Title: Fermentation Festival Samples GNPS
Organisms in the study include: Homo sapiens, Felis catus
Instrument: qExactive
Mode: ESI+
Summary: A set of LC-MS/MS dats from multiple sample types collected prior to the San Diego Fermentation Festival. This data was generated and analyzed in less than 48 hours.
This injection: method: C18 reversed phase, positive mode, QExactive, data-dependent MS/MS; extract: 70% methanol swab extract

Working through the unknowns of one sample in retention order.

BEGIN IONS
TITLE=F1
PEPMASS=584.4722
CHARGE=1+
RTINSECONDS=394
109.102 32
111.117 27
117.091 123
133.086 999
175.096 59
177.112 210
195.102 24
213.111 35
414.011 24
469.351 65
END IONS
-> Small ions: 133.086 C6H13O3+, 117.091 C6H13O2+.

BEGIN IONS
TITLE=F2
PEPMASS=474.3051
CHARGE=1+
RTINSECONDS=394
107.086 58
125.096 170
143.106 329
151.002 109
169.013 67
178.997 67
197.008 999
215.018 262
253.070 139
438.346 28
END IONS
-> Small ions: 143.106 C8H15O2+, 125.096 C8H13O+, 107.086 C8H11+.

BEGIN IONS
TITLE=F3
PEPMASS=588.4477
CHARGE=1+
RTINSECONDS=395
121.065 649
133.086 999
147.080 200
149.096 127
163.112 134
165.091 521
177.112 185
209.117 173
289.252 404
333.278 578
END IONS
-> Small ions: 163.112 C11H15O+, 149.096 C10H13O+, 133.086 C6H13O3+, 121.065 C8H9O+.

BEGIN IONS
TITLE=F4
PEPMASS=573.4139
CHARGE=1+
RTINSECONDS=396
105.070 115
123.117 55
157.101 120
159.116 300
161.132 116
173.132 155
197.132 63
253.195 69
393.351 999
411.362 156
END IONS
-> Small ions: 173.132 C13H17+, 161.132 C12H17+, 159.116 C12H15+, 157.101 C12H13+, 123.117 C9H15+, 105.070 C8H9+.

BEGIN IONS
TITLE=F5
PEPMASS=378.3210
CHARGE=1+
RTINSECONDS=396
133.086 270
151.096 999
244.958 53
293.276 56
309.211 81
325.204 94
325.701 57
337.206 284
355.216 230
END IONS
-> Small ions: 151.096 C6H15O4+, 133.086 C6H13O3+.

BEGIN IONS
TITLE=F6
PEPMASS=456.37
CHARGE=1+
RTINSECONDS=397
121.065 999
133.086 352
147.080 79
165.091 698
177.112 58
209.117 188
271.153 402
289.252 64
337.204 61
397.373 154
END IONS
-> Small ions: 133.086 C6H13O3+, 121.065 C8H9O+.

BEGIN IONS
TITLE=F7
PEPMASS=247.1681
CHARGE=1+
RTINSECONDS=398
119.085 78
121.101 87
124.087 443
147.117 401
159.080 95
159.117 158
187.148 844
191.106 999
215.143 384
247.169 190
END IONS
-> Small ions: 159.117 C12H15+, 147.117 C11H15+, 124.087 C6H10N3+, 119.085 C9H11+.

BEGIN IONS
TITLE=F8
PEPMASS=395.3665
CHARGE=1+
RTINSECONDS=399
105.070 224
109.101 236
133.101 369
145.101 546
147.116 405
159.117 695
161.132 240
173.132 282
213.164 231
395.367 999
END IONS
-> Small ions: 173.132 C13H17+, 161.132 C12H17+, 159.117 C12H15+, 147.116 C11H15+, 145.101 C11H13+, 133.101 C10H13+, 109.101 C8H13+, 105.070 C8H9+.
